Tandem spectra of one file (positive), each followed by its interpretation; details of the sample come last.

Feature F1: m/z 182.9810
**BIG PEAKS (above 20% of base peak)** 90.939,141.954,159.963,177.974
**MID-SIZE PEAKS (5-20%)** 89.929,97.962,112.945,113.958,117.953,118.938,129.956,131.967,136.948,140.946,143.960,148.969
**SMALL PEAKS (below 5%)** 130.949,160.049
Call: Reads as inorganic or metal-containing ion. Estimated probability 0.80. Observed at 638 s.

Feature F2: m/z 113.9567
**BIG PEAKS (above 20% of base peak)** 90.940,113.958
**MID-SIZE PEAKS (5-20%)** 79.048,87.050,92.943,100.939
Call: Reads as inorganic or metal-containing ion. This scan alone may not settle the call. Estimated probability 0.72. Observed at 638 s.

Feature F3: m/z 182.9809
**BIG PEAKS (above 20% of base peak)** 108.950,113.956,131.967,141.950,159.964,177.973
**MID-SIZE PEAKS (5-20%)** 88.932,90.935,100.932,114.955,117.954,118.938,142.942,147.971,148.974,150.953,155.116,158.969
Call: Reads as inorganic or metal-containing ion. Estimated probability 0.80. Observed at 638 s.

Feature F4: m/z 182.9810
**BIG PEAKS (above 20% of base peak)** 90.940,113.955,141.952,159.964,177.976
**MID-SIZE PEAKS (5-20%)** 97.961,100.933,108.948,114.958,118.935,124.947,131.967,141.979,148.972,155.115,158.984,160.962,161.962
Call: Reads as inorganic or metal-containing ion. Estimated probability 0.80. Observed at 639 s.

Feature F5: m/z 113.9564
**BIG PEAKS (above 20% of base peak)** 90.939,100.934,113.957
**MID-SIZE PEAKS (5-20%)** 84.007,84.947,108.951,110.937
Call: Reads as inorganic or metal-containing ion. Estimated probability 0.80. Observed at 669 s.

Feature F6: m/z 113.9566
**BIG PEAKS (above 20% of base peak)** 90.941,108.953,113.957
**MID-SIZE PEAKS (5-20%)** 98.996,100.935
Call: Reads as inorganic or metal-containing ion. Estimated probability 0.80. Observed at 671 s.

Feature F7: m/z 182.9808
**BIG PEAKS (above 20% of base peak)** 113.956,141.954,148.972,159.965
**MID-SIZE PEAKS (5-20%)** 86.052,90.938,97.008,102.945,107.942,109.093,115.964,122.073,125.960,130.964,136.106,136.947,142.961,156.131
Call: Reads as inorganic or metal-containing ion. This scan alone may not settle the call. Estimated probability 0.77. Observed at 672 s.

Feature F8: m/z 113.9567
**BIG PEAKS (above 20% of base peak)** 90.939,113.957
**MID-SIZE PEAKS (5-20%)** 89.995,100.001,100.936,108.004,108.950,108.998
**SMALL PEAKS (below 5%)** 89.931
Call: Reads as inorganic or metal-containing ion. Estimated probability 0.80. Observed at 733 s.

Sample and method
Species named by the depositors: Homo sapiens
Instrument: maXis
Material: culture supernatant
Setting: aerobic
Medium: tryptic soy broth
Method: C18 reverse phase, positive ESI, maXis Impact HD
Extract: SPE, 100% methanol elution
Strain: Escherichia coli MS 119-7
Project: HMP cultures full set
Repository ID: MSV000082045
